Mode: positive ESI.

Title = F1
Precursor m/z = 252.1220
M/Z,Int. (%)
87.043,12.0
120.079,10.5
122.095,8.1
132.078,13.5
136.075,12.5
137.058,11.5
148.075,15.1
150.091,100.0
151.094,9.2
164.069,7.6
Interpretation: Mass differences fit C5H8O4 to 120.079. Small ions: 150.091 C9H12NO+, 136.075 C8H10NO+, 87.043 C4H7O2+. Candidate ion formulas, none certain: C13H18NO4+ 0.31. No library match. Observed at 215 s.

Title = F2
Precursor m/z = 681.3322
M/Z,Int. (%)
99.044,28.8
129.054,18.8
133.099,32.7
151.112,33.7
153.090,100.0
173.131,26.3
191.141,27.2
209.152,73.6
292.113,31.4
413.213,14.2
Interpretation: Small ions: 129.054 C6H9O3+, 99.044 C5H7O2+. No confident formula. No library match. Observed at 215 s.

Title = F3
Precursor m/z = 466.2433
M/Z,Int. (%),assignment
177.055,1.5,C10H9O3+
181.085,5.8,C10H13O3+
207.059,1.5,
240.122,1.3,
272.163,8.5,C17H22NO2+
286.180,2.9,C18H24NO2+
304.190,35.0,C18H26NO3+
305.195,7.1,
464.207,1.2,
466.243,100.0,C24H36NO8+ precursor
Interpretation: Best ion formula, uncertain: C24H36NO8+. Estimated probability 0.68. Observed at 216 s.

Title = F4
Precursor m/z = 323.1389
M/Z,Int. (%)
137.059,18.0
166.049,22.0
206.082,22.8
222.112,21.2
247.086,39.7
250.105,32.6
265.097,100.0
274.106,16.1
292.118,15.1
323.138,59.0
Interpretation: Best ion formula, uncertain: C19H19N2O3+. Observed at 218 s.

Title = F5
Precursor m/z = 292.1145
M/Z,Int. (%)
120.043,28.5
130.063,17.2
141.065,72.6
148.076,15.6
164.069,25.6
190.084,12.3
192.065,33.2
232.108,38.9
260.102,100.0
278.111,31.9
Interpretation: Small ions: 141.065 C6H9N2O2+. No confident formula. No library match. Observed at 220 s.

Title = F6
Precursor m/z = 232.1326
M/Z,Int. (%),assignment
77.039,4.3,C6H5+
91.054,16.6,C7H7+
93.069,45.4,C7H9+
94.073,3.2,
95.048,7.1,C6H7O+
105.034,47.0,C7H5O+
110.096,41.5,C7H12N+
173.071,3.2,
185.070,5.1,
232.133,100.0,C14H18NO2+ precursor
Interpretation: [M+H]+ of C14H17NO2; best candidate, uncertain: [(1R,5S)-8-azabicyclo[3.2.1]octan-3-yl] benzoate, O=C(OC1CC2CCC(C1)N2)c1ccccc1. Likely class: Benzene and substituted derivatives. Estimated probability 0.69. Observed at 221 s.
Candidates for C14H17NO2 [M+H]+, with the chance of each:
  [(1R,5S)-8-azabicyclo[3.2.1]octan-3-yl] benzoate, O=C(OC1CC2CCC(C1)N2)c1ccccc1, p=69%
  not listed, p=31%

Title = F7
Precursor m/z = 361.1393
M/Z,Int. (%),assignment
131.048,17.3,C9H7O+
145.026,17.2,
177.055,20.3,
212.104,23.9,
256.096,100.0,C15H14NO3+
258.110,34.3,C15H16NO3+
283.105,19.3,C16H15N2O3+ (C2H6O3 lost)
284.092,70.4,
308.090,31.1,C18H14NO4+ (2 H2O + NH3 lost)
326.104,21.3,
Interpretation: Ion C18H21N2O6+, likely [M+H]+ of C18H20N2O6; structure open. Estimated probability 0.83. Observed at 223 s.

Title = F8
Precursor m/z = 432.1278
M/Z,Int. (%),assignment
123.116,13.6,C9H15+
124.039,23.4,C6H6NO2+
147.043,100.0,C9H7O2+
148.047,11.4,
151.038,21.2,C8H7O3+
159.063,22.1,
216.122,90.8,
268.080,15.3,C12H14NO6+
271.059,13.7,C15H11O5+
430.241,12.6,
Interpretation: Ion C21H22NO9+, likely [M+H]+ of C21H21NO9; structure open. This scan alone may not settle the call. Estimated probability 0.83. Observed at 233 s.
Candidates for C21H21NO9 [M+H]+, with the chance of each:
  O=C(C=Cc1ccc(O)cc1)OC1OC(COC(=O)c2cccnc2)C(O)C(O)C1O (in silico), p=12%
  O=C(C=Cc1ccc(O)cc1)OCC1OC(OC(=O)c2cccnc2)C(O)C(O)C1O (in silico), p=3%
  not listed, p=85%

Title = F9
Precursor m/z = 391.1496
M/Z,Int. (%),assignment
211.086,100.0,C13H11N2O+
221.071,25.6,
239.078,35.6,C11H13NO5+•
265.095,35.5,C16H13N2O2+
283.107,56.1,C16H15N2O3+
293.092,50.4,
301.117,66.3,C16H17N2O4+ (C3H6O3 lost)
311.101,80.0,C17H15N2O4+ (C2H8O3 lost)
329.114,73.1,
391.150,47.7,C19H23N2O7+ precursor
Interpretation: Best ion formula, uncertain: C19H23N2O7+. Estimated probability 0.58. Observed at 234 s.
Candidates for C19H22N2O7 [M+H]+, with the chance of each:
  COC(=O)C1=C(C)NC(C)=C(C(=O)OCC(C)O)C1c1ccccc1[N+](=O)[O-], p=30%
  CC1=C(C(=O)O)C(c2ccccc2[N+](=O)[O-])C(C(=O)OCC(C)(C)O)=C(C)N1, p=3%
  CCOC(=O)C1=C(C)NC(CO)=C(C(=O)OCC)C1c1ccccc1[N+](=O)[O-], p=3%
  not listed, p=64%

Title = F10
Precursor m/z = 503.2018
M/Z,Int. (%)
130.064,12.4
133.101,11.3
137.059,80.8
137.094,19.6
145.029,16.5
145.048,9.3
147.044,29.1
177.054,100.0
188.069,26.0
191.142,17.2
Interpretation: Small ions: 133.101 C10H13+. No confident formula. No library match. Observed at 235 s.

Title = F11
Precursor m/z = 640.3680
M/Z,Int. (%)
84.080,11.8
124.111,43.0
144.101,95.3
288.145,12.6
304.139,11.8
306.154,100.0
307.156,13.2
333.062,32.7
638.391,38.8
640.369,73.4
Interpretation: Small ions: 144.101 C7H14NO2+, 124.111 C8H14N+, 84.080 C5H10N+. No confident formula. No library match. Observed at 261 s.

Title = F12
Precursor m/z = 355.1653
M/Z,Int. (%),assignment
103.052,6.0,
117.028,9.0,
131.049,12.4,C9H7O+
134.094,9.4,
137.058,81.7,C8H9O2+
138.065,6.0,
145.028,57.6,C9H5O2+
149.058,13.4,C9H9O2+
177.054,100.0,C10H9O3+
178.056,13.5,
Interpretation: Ion C20H23N2O4+, likely [M+H]+ of C20H22N2O4; structure open. Estimated probability 0.76. Observed at 264 s.

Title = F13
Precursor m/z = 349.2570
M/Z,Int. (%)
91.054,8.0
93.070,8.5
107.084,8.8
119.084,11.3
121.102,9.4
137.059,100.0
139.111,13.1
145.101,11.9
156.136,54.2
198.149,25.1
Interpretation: Small ions: 137.059 C8H9O2+, 93.070 C7H9+, 91.054 C7H7+. No confident formula. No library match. Observed at 264 s.

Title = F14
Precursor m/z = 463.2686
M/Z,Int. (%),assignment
97.028,71.5,C5H5O2+
107.084,64.3,C8H11+
119.085,77.1,C9H11+
121.100,96.8,C9H13+
127.038,91.5,C6H7O3+
133.100,69.5,C10H13+
147.117,64.4,C11H15+
159.117,80.3,C12H15+
161.132,69.5,C12H17+
189.164,100.0,C14H21+
Interpretation: Best ion formula, uncertain: C26H39O7+. Estimated probability 0.50. Observed at 273 s.

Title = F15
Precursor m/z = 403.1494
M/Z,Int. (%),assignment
227.081,13.1,C13H11N2O2+
255.075,15.8,C14H11N2O3+
263.080,14.5,
281.091,25.6,C16H13N2O3+
291.076,28.5,C17H11N2O3+
299.101,38.9,C16H15N2O4+
309.086,100.0,C17H13N2O4+ (C3H10O3 lost)
310.089,19.4,
327.097,64.4,
385.140,26.0,
Interpretation: Best ion formula, uncertain: C20H23N2O7+. Estimated probability 0.59. Observed at 274 s.

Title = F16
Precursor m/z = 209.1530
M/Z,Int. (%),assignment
91.053,16.6,C7H7+
105.069,22.7,C8H9+
107.084,20.0,
109.064,100.0,C7H9O+
109.101,34.0,C8H13+
123.079,24.3,C8H11O+ (C5H10O lost)
131.084,15.8,
133.101,16.4,C10H13+ (C3H8O2 lost)
135.079,58.3,C9H11O+ (C4H10O lost)
191.143,28.7,C13H19O+ (H2O lost)
Interpretation: Ion C13H21O2+, likely [M+H]+ of C13H20O2; structure open. Estimated probability 0.82. Observed at 275 s.

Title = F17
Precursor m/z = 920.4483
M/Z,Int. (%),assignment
207.064,26.7,C11H11O4+
271.060,26.4,
524.300,72.1,
542.311,99.4,
543.314,38.1,
544.326,27.5,C31H46NO7+
560.323,71.9,C24H50NO13+
578.332,100.0,C31H48NO9+
579.333,35.8,
918.469,59.9,
Interpretation: Best ion formula, uncertain: C43H70NO20+. Estimated probability 0.80. Observed at 275 s.

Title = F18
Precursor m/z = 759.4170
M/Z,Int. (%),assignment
107.085,37.6,C8H11+
129.053,88.1,
147.064,62.6,C6H11O4+
147.117,54.1,C11H15+
149.131,48.3,C11H17+
161.132,58.6,C12H17+
173.132,36.0,C13H17+
269.226,100.0,C20H29+
271.061,36.1,
287.234,58.2,C20H31O+
Interpretation: Ion C38H63O15+, likely [M+H]+ of C38H62O15; structure open. Estimated probability 0.82. Observed at 280 s.

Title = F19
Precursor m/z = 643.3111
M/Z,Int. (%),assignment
133.100,36.8,C10H13+
145.101,44.4,C11H13+
147.043,100.0,C9H7O2+
159.116,46.8,C12H15+
207.065,35.3,
253.195,38.2,
271.059,36.2,C15H11O5+
281.190,64.7,
299.201,65.5,
443.242,37.3,C26H35O6+
Interpretation: Best ion formula, uncertain: C35H47O11+. Estimated probability 0.80. Observed at 283 s.

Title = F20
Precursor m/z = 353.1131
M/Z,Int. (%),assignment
206.083,8.1,
207.091,4.9,C14H11N2+
235.087,5.4,
263.081,100.0,C16H11N2O2+ (C3H6O3 lost)
264.084,18.7,
281.092,18.0,C16H13N2O3+ (C3H4O2 lost)
282.092,2.2,
291.076,2.6,
309.086,12.0,C17H13N2O4+ (C2H4O lost)
353.117,2.3,
Interpretation: Best ion formula, uncertain: C19H17N2O5+. Estimated probability 0.71. Observed at 291 s.
Candidates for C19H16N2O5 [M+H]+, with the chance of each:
  COC(=O)COC(=O)c1ccccc1Cc1nc2ccccc2c(=O)[nH]1, p=10%
  not listed, p=90%

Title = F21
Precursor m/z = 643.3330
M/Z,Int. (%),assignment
85.028,38.2,C4H5O2+
121.101,21.6,C9H13+
127.038,44.5,C6H7O3+
137.059,26.8,C8H9O2+
145.049,100.0,C6H9O4+
161.132,26.7,C12H17+
163.059,44.3,C6H11O5+
189.164,45.5,
207.064,46.2,C11H11O4+
301.216,69.4,C20H29O2+
Interpretation: Ion C32H51O13+, likely [M+H]+ of C32H50O13; structure open. Estimated probability 0.83. Observed at 293 s.
Candidates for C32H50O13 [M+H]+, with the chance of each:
  Steviolbioside, C=C1CC23CCC4C(C)(C(=O)O)CCCC4(C)C2CCC1(OC1OC(CO)C(O)C(O)C1OC1OC(CO)C(O)C(O)C1O)C3, p=13%
  not listed, p=87%

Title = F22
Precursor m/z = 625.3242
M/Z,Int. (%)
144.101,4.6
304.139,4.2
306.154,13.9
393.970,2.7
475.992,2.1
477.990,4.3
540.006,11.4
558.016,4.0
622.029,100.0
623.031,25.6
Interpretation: Best ion formula, uncertain: C32H49O12+. This ion alone may not settle the call. Some main peaks are unassigned, so the spectrum may be mixed. Observed at 295 s.

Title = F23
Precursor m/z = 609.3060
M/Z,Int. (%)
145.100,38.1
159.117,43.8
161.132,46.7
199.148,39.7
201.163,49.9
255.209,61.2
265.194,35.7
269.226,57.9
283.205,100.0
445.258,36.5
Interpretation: Small ions: 161.132 C12H17+, 145.100 C11H13+. No confident formula. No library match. Observed at 302 s.

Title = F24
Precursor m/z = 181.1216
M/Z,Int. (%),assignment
91.054,35.1,C7H7+ (C4H10O2 lost)
93.069,44.6,C7H9+ (C4H8O2 lost)
105.068,39.4,C8H9+ (C3H8O2 lost)
107.085,94.8,C8H11+ (C3H6O2 lost)
119.085,26.2,C9H11+ (C2H6O2 lost)
121.100,64.1,C9H13+ (C2H4O2 lost)
135.116,100.0,C10H15+ (CH2O2 lost)
145.098,35.3,
163.111,49.8,C11H15O+ (H2O lost)
181.120,47.7,C11H17O2+ precursor
Interpretation: Likely Dihydroactinidiolide, CC1(C)CCCC2(C)OC(=O)C=C12 (C11H16O2, [M+H]+). Estimated probability 0.80. Observed at 309 s.
Candidates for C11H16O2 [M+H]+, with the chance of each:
  Dihydroactinidiolide, CC1(C)CCCC2(C)OC(=O)C=C12, p=80%
  not listed, p=20%

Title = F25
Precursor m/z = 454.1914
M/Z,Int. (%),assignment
127.038,16.9,C6H7O3+
130.085,34.9,C6H12NO2+
137.059,52.8,C8H9O2+
256.117,38.9,C12H18NO5+
274.128,44.7,C12H20NO6+
292.138,21.2,C12H22NO7+
400.158,45.1,C18H26NO9+ (3 H2O lost)
418.170,37.0,C18H28NO10+ (2 H2O lost)
436.182,72.2,
454.190,100.0,C18H32NO12+ precursor
Interpretation: Ion formula C18H32NO12+; adduct and structure open. Estimated probability 0.92. Observed at 312 s.

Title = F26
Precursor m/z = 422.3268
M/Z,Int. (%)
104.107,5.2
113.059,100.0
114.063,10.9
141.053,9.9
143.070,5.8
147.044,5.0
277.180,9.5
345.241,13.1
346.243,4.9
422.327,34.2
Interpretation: Small ions: 143.070 C7H11O3+. Candidate ion formulas, none certain: C25H44NO4+ 0.44. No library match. Observed at 314 s.

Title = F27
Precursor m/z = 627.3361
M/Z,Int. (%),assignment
85.028,22.4,C4H5O2+
121.099,15.6,
127.038,27.2,C6H7O3+
145.048,100.0,C6H9O4+
149.131,27.8,C11H17+
163.059,39.3,C6H11O5+
257.226,13.2,C19H29+
303.231,49.6,C20H31O2+
304.233,12.2,
624.032,29.6,
Interpretation: Ion C32H51O12+, likely [M+H]+ of C32H50O12; structure open. Likely class: Prenol lipids. Estimated probability 0.77. Observed at 331 s.
Candidates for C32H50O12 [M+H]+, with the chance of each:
  C=C1CC23CCC4C(C)(C(=O)OC5OC(COC6OC(CO)C(O)C(O)C6O)C(O)C(O)C5O)CCCC4(C)C2CCC1C3 (in silico), p=9%
  CC(C)c1cc2c(cc1OC1OC(CO)C(O)C(O)C1OC1OC(CO)C(O)C(O)C1O)C1(C)CCC(O)C(C)(C)C1CC2, p=4%
  not listed, p=87%

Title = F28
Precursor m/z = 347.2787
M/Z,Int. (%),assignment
93.069,33.7,C7H9+
95.084,47.8,C7H11+
109.100,52.6,C8H13+
119.085,33.3,C9H11+
121.100,36.7,C9H13+
133.099,35.2,
135.116,58.1,C10H15+
217.195,48.2,
235.204,43.3,C16H27O+
311.258,100.0,
Interpretation: Ion C19H39O5+, likely [M+H]+ of C19H38O5; structure open. Likely class: Fatty Acyls. Estimated probability 0.98. Observed at 333 s.

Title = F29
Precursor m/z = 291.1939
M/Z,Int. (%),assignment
107.048,6.4,C7H7O+
122.035,9.3,
137.059,100.0,C8H9O2+
138.062,11.7,
147.116,5.1,C11H15+
149.095,5.3,C10H13O+
173.132,3.8,
191.142,15.9,C13H19O+
233.153,16.1,C15H21O2+ (C3H6O lost)
242.247,4.8,
Interpretation: Ion C18H27O3+, likely [M+H]+ of C18H26O3; structure open. Likely class: Phenols. Estimated probability 0.77. Observed at 349 s.
Candidates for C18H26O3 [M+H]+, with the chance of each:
  1-(4-hydroxy-3-methoxyphenyl)undec-4-en-3-one, CCCCCCC=CC(=O)CCc1ccc(O)c(OC)c1, p=28%
  1-(4-hydroxy-3-methoxyphenyl)-9-methyldec-7-en-3-one, COc1cc(CCC(=O)CCCC=CC(C)C)ccc1O, p=4%
  not listed, p=68%

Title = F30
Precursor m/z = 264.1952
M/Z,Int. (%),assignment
107.049,100.0,C7H7O+
107.087,4.0,
108.052,7.4,
133.102,10.7,
158.154,35.3,
161.095,4.5,C11H13O+
Interpretation: Best ion formula, uncertain: C16H26NO2+. Estimated probability 0.88. Observed at 359 s.

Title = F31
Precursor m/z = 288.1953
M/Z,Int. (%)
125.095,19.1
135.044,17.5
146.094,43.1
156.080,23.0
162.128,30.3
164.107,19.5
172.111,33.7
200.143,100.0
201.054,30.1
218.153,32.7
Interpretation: Small ions: 172.111 C12H14N+, 164.107 C10H14NO+, 156.080 C11H10N+, 125.095 C8H13O+. No confident formula. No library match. Observed at 380 s.

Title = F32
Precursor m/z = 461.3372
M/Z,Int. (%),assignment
137.059,95.5,C8H9O2+
138.061,8.9,
149.061,7.7,
156.137,100.0,C9H18NO+
173.164,21.3,C9H21N2O+
273.113,23.8,
287.092,8.5,
308.258,54.2,
309.260,12.6,
325.285,30.7,
Interpretation: Best ion formula, uncertain: C27H45N2O4+. Estimated probability 0.74. Observed at 396 s.

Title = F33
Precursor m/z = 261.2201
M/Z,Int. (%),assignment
91.054,100.0,C7H7+
93.069,18.7,C7H9+
95.085,12.0,C7H11+
107.085,20.2,C8H11+
121.099,16.1,
133.101,10.4,C10H13+
135.115,17.7,
145.099,9.9,
149.133,17.3,
261.220,13.3,C18H29O+ precursor
Interpretation: Best ion formula, uncertain: C18H29O+. May be an in-source fragment. Estimated probability 0.71. Observed at 410 s.

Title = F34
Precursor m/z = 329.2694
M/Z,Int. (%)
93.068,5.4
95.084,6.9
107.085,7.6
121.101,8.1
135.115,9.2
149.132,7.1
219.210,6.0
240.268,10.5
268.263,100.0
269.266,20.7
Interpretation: Small ions: 107.085 C8H11+, 95.084 C7H11+. No confident formula. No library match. Observed at 419 s.

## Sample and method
Source given for the study: food metagenome
MS platform: maXis
Material: food
Extract: ethanol-water
Method: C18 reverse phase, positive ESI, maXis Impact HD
Project: GFOP - Food - Plate1-26;28
Repository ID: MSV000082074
